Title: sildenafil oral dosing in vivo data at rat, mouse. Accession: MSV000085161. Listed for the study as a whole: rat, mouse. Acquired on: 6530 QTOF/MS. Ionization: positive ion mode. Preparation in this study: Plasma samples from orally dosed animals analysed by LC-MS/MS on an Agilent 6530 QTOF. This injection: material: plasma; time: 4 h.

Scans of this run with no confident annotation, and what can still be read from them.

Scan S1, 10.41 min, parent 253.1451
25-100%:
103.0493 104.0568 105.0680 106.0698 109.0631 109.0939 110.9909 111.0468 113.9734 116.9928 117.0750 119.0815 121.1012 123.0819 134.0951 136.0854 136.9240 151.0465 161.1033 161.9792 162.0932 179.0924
Losses from the precursor: C5H8O4 to 121.1012. Small ions: 121.1012 C9H13+.

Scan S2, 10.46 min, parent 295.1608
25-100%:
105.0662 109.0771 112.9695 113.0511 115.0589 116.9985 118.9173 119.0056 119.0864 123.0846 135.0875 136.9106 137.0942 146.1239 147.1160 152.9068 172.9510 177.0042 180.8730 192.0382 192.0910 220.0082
Small ions: 109.0771 C6H9N2+.

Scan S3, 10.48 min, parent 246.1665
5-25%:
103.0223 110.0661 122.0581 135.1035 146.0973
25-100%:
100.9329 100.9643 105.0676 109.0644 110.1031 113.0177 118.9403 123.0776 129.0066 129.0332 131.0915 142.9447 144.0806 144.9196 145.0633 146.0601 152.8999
Unknown.

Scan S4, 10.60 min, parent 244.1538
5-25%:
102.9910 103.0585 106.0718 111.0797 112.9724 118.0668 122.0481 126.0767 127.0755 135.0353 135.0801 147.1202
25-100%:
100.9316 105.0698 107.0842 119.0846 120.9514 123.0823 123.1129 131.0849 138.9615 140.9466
Ion formula probably C12H22NO4+. Some main peaks are unassigned, so the spectrum may be mixed.

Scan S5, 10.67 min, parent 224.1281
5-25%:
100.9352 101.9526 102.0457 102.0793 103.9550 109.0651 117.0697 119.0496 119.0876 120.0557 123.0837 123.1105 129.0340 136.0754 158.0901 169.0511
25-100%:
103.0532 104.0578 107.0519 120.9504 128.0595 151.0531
Ion formula probably C12H18NO3+. Some main peaks are unassigned, so the spectrum may be mixed.

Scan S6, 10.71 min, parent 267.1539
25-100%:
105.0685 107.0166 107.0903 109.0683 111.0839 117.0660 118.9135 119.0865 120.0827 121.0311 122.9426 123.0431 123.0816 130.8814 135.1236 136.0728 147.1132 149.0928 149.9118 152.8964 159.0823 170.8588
Small ions: 119.0865 C9H11+.

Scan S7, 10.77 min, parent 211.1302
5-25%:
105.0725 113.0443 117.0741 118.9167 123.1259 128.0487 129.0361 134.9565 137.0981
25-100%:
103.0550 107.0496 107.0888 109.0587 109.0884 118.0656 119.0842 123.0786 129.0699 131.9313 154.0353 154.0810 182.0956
Unassigned.

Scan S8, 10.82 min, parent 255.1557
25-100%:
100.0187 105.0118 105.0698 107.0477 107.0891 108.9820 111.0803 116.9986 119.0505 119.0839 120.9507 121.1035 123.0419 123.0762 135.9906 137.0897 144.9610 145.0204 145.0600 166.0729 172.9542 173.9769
Unknown.

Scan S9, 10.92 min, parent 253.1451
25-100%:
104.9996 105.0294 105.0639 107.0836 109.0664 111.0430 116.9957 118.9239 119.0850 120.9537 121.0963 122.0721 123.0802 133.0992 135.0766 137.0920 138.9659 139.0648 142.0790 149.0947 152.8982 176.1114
Ion formula probably C14H21O4+. The call may need more than this one scan. Some main peaks are unassigned, so the spectrum may be mixed.

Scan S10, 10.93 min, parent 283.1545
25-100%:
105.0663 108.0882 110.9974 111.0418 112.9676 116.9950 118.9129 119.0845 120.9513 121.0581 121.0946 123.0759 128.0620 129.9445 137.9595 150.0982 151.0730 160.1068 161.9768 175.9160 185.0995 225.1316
Ion formula probably C15H23O5+. Some main peaks are unassigned, so the spectrum may be mixed.

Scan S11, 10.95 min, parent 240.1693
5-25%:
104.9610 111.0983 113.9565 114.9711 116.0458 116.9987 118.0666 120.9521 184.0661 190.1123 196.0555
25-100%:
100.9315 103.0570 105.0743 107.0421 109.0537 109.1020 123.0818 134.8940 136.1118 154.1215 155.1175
Small ions: 136.1118 C9H14N+.

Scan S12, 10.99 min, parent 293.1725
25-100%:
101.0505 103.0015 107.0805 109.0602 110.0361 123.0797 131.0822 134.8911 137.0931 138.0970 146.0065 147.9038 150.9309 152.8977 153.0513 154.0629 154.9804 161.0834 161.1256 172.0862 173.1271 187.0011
Small ions: 107.0805 C3H11N2O2+, 103.0015 C3H3O4+.

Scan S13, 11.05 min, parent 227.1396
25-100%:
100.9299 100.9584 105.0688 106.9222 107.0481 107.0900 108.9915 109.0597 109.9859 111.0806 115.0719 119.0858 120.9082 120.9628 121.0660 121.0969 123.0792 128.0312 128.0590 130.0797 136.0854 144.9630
Small ions: 121.0660 C8H9O+, 119.0858 C9H11+.

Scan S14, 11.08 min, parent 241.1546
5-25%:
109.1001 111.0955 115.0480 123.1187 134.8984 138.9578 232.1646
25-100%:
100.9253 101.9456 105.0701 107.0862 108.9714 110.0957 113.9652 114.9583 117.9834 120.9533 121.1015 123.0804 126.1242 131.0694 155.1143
Ion formula probably C12H21N2O3+. Some main peaks are unassigned, so the spectrum may be mixed.

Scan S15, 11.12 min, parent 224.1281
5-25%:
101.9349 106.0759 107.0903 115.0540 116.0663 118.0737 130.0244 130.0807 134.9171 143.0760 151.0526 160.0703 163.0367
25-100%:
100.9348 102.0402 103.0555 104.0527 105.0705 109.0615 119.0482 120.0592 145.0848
Ion formula probably C12H18NO3+. Some main peaks are unassigned, so the spectrum may be mixed.

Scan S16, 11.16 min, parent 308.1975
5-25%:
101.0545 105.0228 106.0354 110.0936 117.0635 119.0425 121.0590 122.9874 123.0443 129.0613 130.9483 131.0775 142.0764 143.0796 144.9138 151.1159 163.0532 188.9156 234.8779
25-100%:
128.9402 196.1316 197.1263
Ion formula probably C16H26N3O3+. Some main peaks are unassigned, so the spectrum may be mixed.

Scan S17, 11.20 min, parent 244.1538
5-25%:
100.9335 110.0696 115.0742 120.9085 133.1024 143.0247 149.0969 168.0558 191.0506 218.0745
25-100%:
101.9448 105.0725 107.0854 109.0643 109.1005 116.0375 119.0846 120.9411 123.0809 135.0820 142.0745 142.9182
Ion formula probably C12H22NO4+. Some main peaks are unassigned, so the spectrum may be mixed.

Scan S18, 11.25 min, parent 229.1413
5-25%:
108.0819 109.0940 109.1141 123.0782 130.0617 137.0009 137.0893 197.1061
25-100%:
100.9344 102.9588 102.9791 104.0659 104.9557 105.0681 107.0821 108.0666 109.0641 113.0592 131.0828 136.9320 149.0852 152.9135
No annotation.

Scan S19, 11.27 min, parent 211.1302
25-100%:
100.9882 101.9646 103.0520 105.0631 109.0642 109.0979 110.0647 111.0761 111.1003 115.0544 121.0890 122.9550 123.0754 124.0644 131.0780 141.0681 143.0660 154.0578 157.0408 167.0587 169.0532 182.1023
No confident match or formula.

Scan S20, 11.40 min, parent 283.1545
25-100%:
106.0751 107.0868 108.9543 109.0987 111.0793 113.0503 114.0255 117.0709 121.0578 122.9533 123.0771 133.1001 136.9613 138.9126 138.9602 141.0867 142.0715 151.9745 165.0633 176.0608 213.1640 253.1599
Ion formula probably C15H23O5+. Some main peaks are unassigned, so the spectrum may be mixed.

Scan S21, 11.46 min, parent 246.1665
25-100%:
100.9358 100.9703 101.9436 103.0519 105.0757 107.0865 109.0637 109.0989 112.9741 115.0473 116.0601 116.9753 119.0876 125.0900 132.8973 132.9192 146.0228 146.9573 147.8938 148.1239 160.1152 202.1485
Unknown.

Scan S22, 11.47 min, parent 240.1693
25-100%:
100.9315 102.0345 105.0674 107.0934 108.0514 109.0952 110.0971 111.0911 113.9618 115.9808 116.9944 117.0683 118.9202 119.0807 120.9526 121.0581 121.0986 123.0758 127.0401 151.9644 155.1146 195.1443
Small ions: 119.0807 C4H11N2O2+.
